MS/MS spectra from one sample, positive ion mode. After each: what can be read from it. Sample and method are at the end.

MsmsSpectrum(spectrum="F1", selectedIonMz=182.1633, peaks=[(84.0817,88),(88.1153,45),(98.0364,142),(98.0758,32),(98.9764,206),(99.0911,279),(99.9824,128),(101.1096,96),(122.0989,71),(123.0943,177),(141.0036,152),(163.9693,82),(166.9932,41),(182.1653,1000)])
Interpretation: Small ions: 99.0911 C5H11N2+. RT = 8.8 min

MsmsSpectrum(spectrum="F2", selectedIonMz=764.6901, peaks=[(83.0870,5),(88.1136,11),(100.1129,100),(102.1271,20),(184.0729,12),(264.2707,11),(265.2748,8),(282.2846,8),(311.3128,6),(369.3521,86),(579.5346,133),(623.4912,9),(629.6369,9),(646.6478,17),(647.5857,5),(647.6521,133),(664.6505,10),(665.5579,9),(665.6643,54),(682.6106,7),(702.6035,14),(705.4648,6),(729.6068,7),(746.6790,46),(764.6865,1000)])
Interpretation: Precursor loses H2O to 746.6790. Small ions: 102.1271 C6H16N+, 100.1129 C6H14N+. RT = 9.1 min

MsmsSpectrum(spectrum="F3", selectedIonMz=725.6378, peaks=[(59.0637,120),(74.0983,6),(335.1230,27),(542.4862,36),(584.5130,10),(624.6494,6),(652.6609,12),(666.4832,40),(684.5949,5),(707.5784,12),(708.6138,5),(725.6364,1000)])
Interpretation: The ion is C43H85N2O6+. Another ion of the same compound would help confirm this. RT = 9.1 min

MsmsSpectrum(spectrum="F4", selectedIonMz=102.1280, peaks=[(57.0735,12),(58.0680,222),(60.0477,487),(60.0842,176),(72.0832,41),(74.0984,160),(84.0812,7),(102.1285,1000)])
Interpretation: Ion formula probably C6H16N+. RT = 8.7 min

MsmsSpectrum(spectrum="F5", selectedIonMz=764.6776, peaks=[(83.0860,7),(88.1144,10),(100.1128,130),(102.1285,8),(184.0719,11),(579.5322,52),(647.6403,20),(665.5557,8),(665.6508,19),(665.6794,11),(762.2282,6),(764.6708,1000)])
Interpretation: Small ions: 102.1285 C6H16N+, 100.1128 C6H14N+, 83.0860 C6H11+. RT = 8.8 min

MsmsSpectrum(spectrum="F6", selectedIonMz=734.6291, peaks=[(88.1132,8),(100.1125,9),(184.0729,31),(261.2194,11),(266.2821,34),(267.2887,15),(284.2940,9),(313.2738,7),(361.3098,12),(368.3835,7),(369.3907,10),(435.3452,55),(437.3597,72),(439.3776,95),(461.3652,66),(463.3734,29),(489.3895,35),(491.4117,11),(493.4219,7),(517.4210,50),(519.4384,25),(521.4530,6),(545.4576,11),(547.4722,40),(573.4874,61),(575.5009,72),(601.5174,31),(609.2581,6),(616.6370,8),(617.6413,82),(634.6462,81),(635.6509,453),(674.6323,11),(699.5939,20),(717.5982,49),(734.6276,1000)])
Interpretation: The ion is C45H84NO6+. RT = 9.0 min

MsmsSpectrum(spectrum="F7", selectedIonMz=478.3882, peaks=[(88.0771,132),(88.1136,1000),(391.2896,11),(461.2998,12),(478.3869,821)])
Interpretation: Ion formula probably C29H52NO4+. A better scan would help confirm this. Some main peaks are unassigned, so the spectrum may be mixed. RT = 8.8 min

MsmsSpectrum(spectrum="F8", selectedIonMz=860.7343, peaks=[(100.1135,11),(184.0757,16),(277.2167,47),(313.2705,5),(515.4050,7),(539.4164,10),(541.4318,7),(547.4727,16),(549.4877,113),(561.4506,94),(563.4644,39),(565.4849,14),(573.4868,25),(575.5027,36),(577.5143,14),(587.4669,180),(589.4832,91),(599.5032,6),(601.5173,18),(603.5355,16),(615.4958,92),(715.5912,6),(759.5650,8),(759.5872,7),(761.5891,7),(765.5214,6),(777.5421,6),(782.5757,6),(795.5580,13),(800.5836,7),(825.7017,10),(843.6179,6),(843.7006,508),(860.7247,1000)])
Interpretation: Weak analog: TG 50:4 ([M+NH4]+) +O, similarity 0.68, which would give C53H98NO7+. RT = 9.1 min

MsmsSpectrum(spectrum="F9", selectedIonMz=902.7416, peaks=[(184.0739,45),(293.2091,119),(549.4847,28),(574.4863,19),(575.5013,500,"C37H67O4+"),(577.5118,38),(577.5300,23),(603.4615,83,"C37H63O6+"),(605.4762,471,"C37H65O6+"),(611.4705,23),(629.4764,1000,"C39H65O6+"),(631.4829,55),(697.6464,20),(815.7023,20),(842.5727,17),(843.6183,99),(867.6971,106),(885.7169,161,"C55H97O8+ (loss of NH3)")])
Interpretation: Ion formula probably C55H100NO8+. RT = 8.7 min

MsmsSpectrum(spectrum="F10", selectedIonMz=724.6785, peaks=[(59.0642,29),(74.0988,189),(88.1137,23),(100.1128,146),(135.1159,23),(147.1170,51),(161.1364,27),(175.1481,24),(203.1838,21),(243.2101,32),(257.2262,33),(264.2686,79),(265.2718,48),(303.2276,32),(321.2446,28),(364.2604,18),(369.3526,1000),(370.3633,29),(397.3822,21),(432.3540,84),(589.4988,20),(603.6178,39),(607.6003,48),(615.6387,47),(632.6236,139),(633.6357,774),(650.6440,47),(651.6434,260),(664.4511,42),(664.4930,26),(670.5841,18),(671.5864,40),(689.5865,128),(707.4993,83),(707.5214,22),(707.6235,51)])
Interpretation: Small ions: 147.1170 C11H15+, 100.1128 C6H14N+. RT = 8.8 min

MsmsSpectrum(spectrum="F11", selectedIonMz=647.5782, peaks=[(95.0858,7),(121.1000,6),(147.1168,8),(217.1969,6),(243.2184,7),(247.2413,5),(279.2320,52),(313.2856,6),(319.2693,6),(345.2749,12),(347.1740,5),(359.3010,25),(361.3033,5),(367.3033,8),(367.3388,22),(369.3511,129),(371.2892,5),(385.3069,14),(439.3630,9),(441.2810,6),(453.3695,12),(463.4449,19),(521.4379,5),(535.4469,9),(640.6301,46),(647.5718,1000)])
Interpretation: Small ions: 147.1168 C11H15+, 95.0858 C7H11+. RT = 9.2 min

MsmsSpectrum(spectrum="F12", selectedIonMz=763.7642, peaks=[(100.1127,12),(184.0737,12),(264.2686,142,"C18H34N+"),(278.2848,27),(282.2803,20),(616.6440,20),(628.6362,93),(646.6493,1000,"C43H84NO2+"),(664.6592,301,"C43H86NO3+ (loss of C6H13N)"),(763.7612,275,"C49H99N2O3+ precursor")])
Interpretation: Ion C49H99N2O3+, likely [M+NH4]+ of C49H95NO3; structure open. RT = 9.0 min

MsmsSpectrum(spectrum="F13", selectedIonMz=706.6089, peaks=[(135.1131,17),(145.1020,15),(147.1136,36),(149.1332,24),(159.1153,16),(161.1349,30),(163.1499,16),(175.1474,23),(184.0711,60),(201.1576,25),(203.1784,26),(215.1730,22),(229.2004,26),(247.2410,29),(257.2315,18),(259.2407,24),(273.2580,29),(287.2702,34),(293.2122,30),(299.2731,17),(303.2343,32),(321.3318,18),(367.3349,661,"C27H43+"),(369.3530,1000,"C27H45+"),(629.5208,19),(641.6288,44),(654.5986,32),(661.5702,19),(671.5765,255,"C47H75O2+ (loss of H2O + NH3)"),(671.5986,72),(671.6898,42),(685.5344,26),(688.6013,32),(688.6882,100),(689.5884,23),(706.6103,514,"C47H80NO3+ precursor")])
Interpretation: Likely the lipid CE 20:4;O (C47H76O3, [M+NH4]+). RT = 9.2 min

MsmsSpectrum(spectrum="F14", selectedIonMz=671.5727, peaks=[(109.1041,18),(119.0869,14),(125.1291,18),(135.1125,24),(135.1194,17),(139.1217,10),(147.1161,34),(149.1336,18),(151.1521,11),(161.1315,38),(175.1497,34),(189.1669,12),(201.1582,28),(203.1790,44,"C15H23+"),(215.1745,13),(217.1880,18),(219.2137,19),(229.1944,11),(233.2298,21),(241.1916,13),(243.2162,34),(257.2296,29),(259.2407,35),(261.2557,14),(273.2601,18),(285.2426,78),(287.2749,59,"C21H35+"),(303.2279,67),(303.2512,28),(367.3293,85),(368.1765,25),(369.3519,919,"C27H45+"),(519.4111,30),(636.5964,109),(636.6179,11),(671.5776,1000,"C47H75O2+ precursor")])
Interpretation: Likely the lipid CE 20:5 (C47H74O2, [M+H]+). RT = 9.2 min

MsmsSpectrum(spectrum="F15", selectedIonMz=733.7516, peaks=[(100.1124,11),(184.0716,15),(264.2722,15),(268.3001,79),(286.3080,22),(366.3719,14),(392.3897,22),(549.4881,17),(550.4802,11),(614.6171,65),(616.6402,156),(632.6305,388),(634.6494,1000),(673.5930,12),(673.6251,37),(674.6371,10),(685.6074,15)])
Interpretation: Ranked ion formulas (unconfirmed): C48H97N2O2+, score 0.43. RT = 8.9 min

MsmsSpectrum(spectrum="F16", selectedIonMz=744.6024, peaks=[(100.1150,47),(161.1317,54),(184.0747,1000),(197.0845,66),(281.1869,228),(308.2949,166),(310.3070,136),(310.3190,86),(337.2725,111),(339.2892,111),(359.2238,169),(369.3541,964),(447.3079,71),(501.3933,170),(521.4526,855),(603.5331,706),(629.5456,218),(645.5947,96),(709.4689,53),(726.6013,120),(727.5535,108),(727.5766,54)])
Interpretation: Ranked ion formulas (unconfirmed): C41H83N3O6P+, score 0.21. RT = 8.9 min

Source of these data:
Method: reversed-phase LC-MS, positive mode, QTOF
Run type: pooled QC
Title: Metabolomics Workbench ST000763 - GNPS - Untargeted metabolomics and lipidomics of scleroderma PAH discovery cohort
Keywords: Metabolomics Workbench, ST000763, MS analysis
